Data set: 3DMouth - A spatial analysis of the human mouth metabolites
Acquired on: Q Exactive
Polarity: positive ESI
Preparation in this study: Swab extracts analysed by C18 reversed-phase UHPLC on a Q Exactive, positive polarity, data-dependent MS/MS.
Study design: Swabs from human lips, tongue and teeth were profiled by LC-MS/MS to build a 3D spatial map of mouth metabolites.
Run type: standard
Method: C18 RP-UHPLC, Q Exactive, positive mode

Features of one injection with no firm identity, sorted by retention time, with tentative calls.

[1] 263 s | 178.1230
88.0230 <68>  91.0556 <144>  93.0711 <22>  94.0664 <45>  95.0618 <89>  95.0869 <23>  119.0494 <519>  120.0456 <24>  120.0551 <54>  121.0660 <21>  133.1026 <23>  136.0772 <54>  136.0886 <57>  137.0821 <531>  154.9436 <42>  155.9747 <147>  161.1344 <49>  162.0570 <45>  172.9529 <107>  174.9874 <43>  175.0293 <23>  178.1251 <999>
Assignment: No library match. No formula scored well. Precursor loses C3H6 to 136.0772, C3H9N to 119.0494.

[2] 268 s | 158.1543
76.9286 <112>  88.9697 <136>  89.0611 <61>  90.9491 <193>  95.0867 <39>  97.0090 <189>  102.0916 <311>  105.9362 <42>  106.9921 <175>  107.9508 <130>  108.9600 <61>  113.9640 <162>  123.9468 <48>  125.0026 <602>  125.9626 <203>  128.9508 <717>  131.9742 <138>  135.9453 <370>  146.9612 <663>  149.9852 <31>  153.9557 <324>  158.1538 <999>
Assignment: Best ion formula, uncertain: C9H20NO+. Much of the strong signal is not assigned to this ion.

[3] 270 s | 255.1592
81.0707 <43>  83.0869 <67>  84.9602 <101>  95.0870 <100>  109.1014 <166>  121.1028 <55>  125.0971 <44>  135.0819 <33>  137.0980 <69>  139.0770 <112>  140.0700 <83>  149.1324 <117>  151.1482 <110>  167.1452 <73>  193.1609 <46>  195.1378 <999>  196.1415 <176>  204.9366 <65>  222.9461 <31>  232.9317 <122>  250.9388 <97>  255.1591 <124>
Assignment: Ion C14H23O4+, likely [M+H]+ of C14H22O4; structure open. A better scan would help confirm this.
Fragment ions: m/z 81.0707 C6H9+ | m/z 109.1014 C8H13+ | m/z 125.0971 C8H13O+ | m/z 149.1324 C11H17+ | m/z 151.1482 C11H19+ | m/z 195.1378 C12H19O2+ | m/z 255.1591 C14H23O4+ (precursor)

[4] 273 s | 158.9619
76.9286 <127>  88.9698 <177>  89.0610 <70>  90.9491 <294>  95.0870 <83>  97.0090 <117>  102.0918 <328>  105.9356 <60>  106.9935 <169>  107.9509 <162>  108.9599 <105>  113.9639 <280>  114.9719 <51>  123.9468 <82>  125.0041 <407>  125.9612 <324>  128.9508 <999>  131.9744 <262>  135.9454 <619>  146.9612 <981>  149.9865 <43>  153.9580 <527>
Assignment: Reads as inorganic or metal-containing ion.

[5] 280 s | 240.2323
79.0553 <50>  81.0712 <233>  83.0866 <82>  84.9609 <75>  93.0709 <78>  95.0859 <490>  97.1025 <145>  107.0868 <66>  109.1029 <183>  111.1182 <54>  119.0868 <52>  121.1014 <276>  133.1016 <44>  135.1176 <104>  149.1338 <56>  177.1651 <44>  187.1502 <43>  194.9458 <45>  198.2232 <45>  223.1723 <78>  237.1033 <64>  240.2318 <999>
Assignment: Ion formula C15H30NO+; adduct and structure open. A better scan would help confirm this.
Fragment ions: m/z 79.0553 C6H7+ | m/z 81.0712 C6H9+ | m/z 83.0866 C6H11+ | m/z 93.0709 C7H9+ | m/z 95.0859 C7H11+ | m/z 97.1025 C7H13+ | m/z 107.0868 C8H11+ | m/z 111.1182 C8H15+ | m/z 119.0868 C9H11+ | m/z 121.1014 C9H13+ | m/z 177.1651 C13H21+ | m/z 198.2232 C13H28N+ | m/z 240.2318 C15H30NO+ (precursor)

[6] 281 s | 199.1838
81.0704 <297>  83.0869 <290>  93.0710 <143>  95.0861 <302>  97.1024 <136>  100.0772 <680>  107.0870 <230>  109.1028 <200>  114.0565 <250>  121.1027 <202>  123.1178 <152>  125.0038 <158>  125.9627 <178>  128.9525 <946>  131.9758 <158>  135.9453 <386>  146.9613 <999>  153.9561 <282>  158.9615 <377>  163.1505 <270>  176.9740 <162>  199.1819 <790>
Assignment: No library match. No formula scored well.

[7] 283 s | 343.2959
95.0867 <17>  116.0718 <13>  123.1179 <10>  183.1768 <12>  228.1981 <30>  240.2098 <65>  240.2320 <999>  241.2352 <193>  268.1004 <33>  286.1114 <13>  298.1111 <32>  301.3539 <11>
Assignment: Ion formula C19H39N2O3+; adduct and structure open.

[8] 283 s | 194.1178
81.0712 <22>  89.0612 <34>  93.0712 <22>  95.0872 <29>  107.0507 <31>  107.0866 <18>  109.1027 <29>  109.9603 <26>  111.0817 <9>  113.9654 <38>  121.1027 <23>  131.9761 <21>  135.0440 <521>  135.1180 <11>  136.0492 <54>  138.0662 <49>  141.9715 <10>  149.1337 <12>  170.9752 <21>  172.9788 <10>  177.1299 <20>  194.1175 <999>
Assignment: Ion formula C11H16NO2+; adduct and structure open. A better scan would help confirm this.
Fragment ions: m/z 81.0712 C6H9+ | m/z 93.0712 C7H9+ | m/z 135.0440 C8H7O2+ | m/z 194.1175 C11H16NO2+ (precursor)

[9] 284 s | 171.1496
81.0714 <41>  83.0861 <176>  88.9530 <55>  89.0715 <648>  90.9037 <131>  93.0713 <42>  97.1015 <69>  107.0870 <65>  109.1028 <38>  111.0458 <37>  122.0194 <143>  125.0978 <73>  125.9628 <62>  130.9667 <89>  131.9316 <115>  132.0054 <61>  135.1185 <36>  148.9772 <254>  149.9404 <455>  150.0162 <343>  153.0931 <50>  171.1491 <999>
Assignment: Ion C9H19N2O+, likely [M+H]+ of C9H18N2O; structure open.

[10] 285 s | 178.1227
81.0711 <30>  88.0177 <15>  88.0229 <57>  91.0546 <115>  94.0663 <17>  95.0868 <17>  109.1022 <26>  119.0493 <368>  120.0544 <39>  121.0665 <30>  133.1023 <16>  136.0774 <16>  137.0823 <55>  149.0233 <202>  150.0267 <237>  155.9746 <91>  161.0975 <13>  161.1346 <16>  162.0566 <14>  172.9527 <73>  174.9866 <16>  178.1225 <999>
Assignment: Ion formula C11H16NO+; adduct and structure open.

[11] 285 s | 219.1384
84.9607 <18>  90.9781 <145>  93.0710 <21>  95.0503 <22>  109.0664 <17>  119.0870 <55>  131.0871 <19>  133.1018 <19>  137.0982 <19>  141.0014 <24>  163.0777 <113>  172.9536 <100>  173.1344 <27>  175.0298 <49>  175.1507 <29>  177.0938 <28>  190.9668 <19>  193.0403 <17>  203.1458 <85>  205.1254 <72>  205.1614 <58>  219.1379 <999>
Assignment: Best ion formula, uncertain: C14H19O2+. This spectrum alone may not be enough to confirm it.

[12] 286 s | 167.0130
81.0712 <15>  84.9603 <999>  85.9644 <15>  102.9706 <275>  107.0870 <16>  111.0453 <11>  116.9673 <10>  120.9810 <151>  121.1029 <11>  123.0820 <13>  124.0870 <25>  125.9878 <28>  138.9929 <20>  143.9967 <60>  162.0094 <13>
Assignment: Reads as inorganic or metal-containing ion.

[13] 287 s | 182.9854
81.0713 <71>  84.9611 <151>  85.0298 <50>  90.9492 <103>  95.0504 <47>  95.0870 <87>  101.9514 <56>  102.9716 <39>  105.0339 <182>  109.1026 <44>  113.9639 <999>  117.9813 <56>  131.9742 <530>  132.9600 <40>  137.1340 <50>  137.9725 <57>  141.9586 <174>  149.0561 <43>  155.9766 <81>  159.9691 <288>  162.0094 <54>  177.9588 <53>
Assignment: Reads as inorganic or metal-containing ion.

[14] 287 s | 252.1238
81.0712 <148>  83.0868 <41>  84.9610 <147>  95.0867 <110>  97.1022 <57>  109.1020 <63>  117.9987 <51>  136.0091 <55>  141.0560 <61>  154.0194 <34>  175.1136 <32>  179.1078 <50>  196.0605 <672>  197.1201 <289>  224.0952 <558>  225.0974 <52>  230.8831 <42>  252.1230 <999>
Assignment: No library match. No formula scored well. Small ions: 109.1020 C8H13+, 97.1022 C7H13+.

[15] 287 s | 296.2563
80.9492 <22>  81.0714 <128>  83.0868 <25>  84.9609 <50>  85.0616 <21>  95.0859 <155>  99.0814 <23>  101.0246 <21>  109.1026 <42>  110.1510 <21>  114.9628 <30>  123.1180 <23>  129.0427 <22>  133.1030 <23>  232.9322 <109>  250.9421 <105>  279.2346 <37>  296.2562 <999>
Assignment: Best ion formula, uncertain: C16H35NNaO2+. Another ion of the same compound would help confirm this.

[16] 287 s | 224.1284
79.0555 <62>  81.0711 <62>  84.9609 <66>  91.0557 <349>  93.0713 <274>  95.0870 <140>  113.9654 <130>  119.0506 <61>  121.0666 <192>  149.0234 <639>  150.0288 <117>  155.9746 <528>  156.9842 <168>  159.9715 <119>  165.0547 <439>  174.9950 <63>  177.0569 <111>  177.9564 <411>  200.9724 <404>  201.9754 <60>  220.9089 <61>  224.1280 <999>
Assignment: Best ion formula, uncertain: C12H18NO3+. Much of the strong signal is not assigned to this ion.

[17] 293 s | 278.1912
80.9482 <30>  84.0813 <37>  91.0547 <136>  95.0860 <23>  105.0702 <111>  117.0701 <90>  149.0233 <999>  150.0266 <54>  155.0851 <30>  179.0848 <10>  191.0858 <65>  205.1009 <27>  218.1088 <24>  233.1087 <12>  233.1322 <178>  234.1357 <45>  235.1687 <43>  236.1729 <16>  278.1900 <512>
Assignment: Ion formula C20H24N+; adduct and structure open. Much of the strong signal is not assigned to this ion.

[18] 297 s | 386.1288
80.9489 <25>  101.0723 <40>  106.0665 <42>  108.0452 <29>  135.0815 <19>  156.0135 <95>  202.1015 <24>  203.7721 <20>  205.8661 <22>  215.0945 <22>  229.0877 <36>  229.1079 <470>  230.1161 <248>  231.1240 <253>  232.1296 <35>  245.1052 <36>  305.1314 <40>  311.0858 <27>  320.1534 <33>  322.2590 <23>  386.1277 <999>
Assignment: Ion C18H20N5O3S+, likely [M+H]+ of C18H19N5O3S; structure open.

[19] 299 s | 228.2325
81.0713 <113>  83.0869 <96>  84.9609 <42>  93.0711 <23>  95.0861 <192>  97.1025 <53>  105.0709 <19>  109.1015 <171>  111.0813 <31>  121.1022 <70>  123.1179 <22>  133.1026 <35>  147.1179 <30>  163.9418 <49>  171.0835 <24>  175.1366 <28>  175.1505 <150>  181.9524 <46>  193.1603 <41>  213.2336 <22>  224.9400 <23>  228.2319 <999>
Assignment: Best ion formula, uncertain: C14H30NO+.

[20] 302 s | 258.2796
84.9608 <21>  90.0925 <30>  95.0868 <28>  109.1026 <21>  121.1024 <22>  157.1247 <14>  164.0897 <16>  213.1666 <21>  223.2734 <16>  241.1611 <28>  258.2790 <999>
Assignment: Best ion formula, uncertain: C16H36NO+.

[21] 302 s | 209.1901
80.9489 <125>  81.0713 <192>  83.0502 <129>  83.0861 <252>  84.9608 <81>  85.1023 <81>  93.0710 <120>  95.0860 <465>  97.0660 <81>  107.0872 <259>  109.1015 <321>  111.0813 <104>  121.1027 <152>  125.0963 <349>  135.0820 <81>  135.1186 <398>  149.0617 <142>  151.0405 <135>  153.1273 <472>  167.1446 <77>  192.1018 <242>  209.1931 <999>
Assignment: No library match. No formula scored well. Precursor loses C3H6 to 167.1446, C4H8 to 153.1273. Small ions: 125.0963 C8H13O+, 111.0813 C7H11O+, 109.1015 C8H13+, 95.0860 C7H11+, 83.0861 C6H11+.

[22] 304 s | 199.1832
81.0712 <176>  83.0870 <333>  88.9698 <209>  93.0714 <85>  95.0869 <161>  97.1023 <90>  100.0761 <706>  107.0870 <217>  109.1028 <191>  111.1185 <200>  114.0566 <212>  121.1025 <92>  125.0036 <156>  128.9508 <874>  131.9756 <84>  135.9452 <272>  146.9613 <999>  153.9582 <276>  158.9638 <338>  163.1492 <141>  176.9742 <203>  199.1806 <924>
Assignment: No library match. No formula scored well.
